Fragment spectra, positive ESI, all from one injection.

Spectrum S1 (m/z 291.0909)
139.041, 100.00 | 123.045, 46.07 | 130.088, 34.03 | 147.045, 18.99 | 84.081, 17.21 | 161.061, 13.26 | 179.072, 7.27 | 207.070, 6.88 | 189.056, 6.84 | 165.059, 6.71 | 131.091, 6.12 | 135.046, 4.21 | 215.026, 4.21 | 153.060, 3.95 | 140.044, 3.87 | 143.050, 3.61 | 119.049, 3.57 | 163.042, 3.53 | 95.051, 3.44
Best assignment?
Ranked ion formulas (unconfirmed): C13H15N4O2S+ (100% of fragment height). The first would be C13H14N4O2S as [M+H]+. Assuming C13H15N4O2S+: assigned ions: 215.026 C11H7N2OS+, 207.070 C9H11N4S+, 147.045 C9H7O2+, 135.046 C8H7O2+, 123.045 C7H7O2+, 84.081 C5H10N+. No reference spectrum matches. Observed at 1.8 min.

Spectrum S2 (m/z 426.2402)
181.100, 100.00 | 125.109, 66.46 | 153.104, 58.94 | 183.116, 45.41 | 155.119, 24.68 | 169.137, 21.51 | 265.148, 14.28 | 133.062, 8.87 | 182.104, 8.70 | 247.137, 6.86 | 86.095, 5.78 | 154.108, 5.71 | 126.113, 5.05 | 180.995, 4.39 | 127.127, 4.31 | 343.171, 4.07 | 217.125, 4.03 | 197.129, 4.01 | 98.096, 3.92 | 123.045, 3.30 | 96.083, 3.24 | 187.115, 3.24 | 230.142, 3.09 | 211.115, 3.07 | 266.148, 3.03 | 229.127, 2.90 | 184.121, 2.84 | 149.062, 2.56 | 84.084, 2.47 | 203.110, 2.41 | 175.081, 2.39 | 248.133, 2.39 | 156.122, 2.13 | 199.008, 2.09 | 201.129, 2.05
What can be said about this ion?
By mass alone: 153.104 C8H13N2O+, 125.109 C7H13N2+. No formula scored well. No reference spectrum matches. Observed at 1.9 min.

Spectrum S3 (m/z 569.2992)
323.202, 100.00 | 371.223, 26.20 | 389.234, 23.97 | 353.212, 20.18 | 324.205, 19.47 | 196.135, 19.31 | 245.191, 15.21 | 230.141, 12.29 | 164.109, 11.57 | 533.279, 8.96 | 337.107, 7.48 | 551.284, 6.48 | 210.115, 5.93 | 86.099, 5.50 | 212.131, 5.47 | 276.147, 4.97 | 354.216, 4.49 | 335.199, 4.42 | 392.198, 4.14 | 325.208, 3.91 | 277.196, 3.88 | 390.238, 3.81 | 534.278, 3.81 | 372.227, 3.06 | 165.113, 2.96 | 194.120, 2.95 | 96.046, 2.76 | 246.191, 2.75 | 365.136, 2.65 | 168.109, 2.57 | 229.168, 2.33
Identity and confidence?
Neutral losses: C6H12O6 to 389.234, C12H20O10 to 245.191. No formula scored well. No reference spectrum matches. Observed at 1.9 min.

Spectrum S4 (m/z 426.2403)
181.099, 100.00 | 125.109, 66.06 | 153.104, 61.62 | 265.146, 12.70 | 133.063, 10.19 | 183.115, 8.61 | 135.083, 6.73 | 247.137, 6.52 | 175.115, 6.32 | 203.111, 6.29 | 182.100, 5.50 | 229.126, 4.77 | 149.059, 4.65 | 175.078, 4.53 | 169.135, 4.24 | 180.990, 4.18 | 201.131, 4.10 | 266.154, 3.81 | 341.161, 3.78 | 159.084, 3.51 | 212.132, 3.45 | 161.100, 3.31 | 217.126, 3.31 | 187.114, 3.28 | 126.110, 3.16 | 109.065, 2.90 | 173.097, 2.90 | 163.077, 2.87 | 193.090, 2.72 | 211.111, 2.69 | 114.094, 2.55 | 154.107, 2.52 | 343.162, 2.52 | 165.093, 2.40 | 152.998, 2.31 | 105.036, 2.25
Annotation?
By mass alone: 153.104 C8H13N2O+, 125.109 C7H13N2+. No formula scored well. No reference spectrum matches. Observed at 1.9 min.

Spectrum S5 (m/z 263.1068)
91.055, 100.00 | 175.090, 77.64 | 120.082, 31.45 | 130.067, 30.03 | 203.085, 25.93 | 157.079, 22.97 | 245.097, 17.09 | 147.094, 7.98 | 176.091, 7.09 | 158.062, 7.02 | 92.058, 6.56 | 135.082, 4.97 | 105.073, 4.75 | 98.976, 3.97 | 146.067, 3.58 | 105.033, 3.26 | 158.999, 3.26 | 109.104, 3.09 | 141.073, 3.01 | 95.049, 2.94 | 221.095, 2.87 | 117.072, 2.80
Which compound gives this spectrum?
Neutral losses: H2O to 245.097, C2H4O2 to 203.085. Ranked ion formulas (unconfirmed): C10H19N2O4S+ (98% of fragment height). The first would be C10H18N2O4S as [M+H]+. Assuming C10H19N2O4S+: fragments: 245.097 C10H17N2O3S+, 203.085 C8H15N2O2S+, 175.090 C7H15N2OS+, 158.062 C10H8NO+, 157.079 C7H13N2S+, 135.082 C9H11O+, 120.082 C8H10N+, 105.073 C5H13S+, 91.055 C7H7+. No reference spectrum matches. Observed at 1.9 min.

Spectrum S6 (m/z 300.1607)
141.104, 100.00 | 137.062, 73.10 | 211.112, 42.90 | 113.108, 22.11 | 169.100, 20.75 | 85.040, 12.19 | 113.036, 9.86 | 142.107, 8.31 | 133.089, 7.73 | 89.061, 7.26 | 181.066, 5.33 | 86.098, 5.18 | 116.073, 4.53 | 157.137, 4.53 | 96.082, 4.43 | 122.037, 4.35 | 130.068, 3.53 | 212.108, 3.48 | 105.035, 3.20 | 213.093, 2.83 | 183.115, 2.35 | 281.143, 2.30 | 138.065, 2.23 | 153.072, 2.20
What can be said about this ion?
By mass alone: 141.104 C7H13N2O+, 113.108 C6H13N2+, 89.061 C4H9O2+, 86.098 C5H12N+, 85.040 C3H5N2O+. No formula scored well. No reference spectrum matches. Observed at 2.1 min.

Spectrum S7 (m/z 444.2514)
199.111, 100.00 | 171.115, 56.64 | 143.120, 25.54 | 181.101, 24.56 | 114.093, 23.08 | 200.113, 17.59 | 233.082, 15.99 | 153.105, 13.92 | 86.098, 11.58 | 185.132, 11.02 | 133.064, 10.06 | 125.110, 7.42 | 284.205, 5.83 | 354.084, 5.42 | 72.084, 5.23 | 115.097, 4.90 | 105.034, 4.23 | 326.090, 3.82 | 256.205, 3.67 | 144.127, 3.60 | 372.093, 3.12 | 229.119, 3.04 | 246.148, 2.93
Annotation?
Ion formula probably C19H34N5O7+. This scan alone may not settle the call. Observed at 2.1 min.
Fragment ions: m/z 86.098 C5H12N+; m/z 105.034 C7H5O+; m/z 114.093 C6H12NO+; m/z 171.115 C8H15N2O2+; m/z 181.101 C14H13+; m/z 185.132 C14H17+; m/z 199.111 C14H15O+

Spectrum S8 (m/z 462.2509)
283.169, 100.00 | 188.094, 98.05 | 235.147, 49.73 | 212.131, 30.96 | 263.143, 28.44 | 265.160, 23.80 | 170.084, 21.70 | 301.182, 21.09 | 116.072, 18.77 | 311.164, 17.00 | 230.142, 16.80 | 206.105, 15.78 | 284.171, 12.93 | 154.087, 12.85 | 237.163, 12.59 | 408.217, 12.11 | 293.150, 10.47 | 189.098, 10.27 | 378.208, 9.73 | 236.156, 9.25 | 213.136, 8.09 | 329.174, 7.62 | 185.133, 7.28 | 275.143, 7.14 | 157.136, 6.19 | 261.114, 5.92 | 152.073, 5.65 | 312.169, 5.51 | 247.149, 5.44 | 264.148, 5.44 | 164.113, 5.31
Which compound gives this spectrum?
Ion C20H36N3O9+, likely [M+H]+ of C20H35N3O9; structure open. This scan alone may not settle the call. Observed at 2.1 min.
Fragment ions: m/z 116.072 C5H10NO2+; m/z 152.073 C8H10NO2+; m/z 154.087 C8H12NO2+; m/z 185.133 C14H17+; m/z 237.163 C18H21+; m/z 247.149 C19H19+; m/z 265.160 C19H21O+; m/z 283.169 C19H23O2+; m/z 301.182 C19H25O3+; m/z 408.217 C20H30N3O6+

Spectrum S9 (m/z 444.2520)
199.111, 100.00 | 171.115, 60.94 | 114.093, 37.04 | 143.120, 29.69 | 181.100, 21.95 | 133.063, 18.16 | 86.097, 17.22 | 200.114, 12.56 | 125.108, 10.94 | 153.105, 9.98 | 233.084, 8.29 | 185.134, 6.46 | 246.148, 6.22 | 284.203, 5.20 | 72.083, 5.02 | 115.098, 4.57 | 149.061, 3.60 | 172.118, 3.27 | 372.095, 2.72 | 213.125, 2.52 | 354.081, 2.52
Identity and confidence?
By mass alone: 125.108 C7H13N2+, 86.097 C5H12N+, 72.083 C4H10N+. Commonly read as 86.097 (leucine or isoleucine immonium), though other structures fit. No formula scored well. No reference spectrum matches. Observed at 2.1 min.

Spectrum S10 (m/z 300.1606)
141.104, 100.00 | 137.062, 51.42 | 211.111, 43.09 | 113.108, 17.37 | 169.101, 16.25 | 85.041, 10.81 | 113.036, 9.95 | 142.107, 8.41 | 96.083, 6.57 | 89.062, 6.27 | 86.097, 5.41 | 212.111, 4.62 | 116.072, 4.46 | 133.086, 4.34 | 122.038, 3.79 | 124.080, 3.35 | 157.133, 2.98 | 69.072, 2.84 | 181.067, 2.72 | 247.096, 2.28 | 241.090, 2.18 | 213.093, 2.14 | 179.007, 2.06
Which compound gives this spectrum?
By mass alone: 113.108 C6H13N2+, 86.097 C5H12N+, 85.041 C3H5N2O+. No formula scored well. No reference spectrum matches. Observed at 2.1 min.

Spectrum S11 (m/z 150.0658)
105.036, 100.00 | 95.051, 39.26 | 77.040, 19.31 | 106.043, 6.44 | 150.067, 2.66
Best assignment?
Ion C7H8N3O+, likely [M+H]+ of C7H7N3O; structure open. Much of the strong signal is not assigned to this ion. Observed at 2.2 min.

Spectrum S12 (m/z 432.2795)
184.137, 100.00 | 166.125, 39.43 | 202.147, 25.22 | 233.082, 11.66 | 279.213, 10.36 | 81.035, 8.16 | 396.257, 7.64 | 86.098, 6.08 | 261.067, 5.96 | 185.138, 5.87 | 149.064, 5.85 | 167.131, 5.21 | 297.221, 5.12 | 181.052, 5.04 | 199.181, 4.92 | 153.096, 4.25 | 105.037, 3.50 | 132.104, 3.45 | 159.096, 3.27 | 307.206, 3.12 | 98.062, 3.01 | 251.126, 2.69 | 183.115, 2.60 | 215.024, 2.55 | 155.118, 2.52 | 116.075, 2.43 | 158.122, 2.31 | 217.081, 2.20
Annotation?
By mass alone: 166.125 C10H16NO+, 86.098 C5H12N+, 81.035 C5H5O+. No formula scored well. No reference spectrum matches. Observed at 2.3 min.

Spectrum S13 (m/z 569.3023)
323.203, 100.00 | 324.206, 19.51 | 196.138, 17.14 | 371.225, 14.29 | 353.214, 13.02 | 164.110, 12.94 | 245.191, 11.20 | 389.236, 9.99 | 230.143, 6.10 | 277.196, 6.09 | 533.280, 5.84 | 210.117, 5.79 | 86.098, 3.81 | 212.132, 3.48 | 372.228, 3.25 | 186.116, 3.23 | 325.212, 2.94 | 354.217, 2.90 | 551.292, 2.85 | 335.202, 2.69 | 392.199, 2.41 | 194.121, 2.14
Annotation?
Ranked ion formulas (unconfirmed): C25H50N2O8PS+ (100% of fragment height). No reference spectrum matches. Observed at 2.3 min.

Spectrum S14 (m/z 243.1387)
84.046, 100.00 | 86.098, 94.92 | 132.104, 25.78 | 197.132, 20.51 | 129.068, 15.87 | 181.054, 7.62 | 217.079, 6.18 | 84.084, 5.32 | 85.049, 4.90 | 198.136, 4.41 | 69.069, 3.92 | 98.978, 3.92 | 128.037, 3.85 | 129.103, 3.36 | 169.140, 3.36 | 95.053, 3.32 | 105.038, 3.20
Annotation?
Neutral losses: CH2O2 to 197.132. By mass alone: 86.098 C5H12N+. Commonly read as 86.098 (leucine or isoleucine immonium), though other structures fit. No formula scored well. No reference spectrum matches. Observed at 2.3 min.

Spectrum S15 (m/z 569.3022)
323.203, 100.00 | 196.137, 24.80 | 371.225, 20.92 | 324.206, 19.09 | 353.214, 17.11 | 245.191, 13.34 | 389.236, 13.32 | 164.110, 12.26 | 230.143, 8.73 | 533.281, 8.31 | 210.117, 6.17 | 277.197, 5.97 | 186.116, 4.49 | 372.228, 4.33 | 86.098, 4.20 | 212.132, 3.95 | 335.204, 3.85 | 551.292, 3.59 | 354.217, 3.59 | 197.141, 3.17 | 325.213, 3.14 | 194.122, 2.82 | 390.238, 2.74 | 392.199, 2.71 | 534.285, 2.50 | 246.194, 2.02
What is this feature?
Neutral losses: C6H12O6 to 389.236. Ranked ion formulas (unconfirmed): C25H50N2O8PS+ (100% of fragment height). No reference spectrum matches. Observed at 2.3 min.

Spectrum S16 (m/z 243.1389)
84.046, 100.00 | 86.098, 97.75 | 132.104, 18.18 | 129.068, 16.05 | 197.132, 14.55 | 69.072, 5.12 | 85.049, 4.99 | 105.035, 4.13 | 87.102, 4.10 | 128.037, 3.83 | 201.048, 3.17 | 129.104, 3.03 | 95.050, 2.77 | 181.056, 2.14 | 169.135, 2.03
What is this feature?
Neutral losses: CH2O2 to 197.132. By mass alone: 132.104 C6H14NO2+, 86.098 C5H12N+, 69.072 C5H9+. Commonly read as 86.098 (leucine or isoleucine immonium), though other structures fit. No formula scored well. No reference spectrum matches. Observed at 2.3 min.

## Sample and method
Organism or sample type: Homo sapiens
Instrument: maXis
Study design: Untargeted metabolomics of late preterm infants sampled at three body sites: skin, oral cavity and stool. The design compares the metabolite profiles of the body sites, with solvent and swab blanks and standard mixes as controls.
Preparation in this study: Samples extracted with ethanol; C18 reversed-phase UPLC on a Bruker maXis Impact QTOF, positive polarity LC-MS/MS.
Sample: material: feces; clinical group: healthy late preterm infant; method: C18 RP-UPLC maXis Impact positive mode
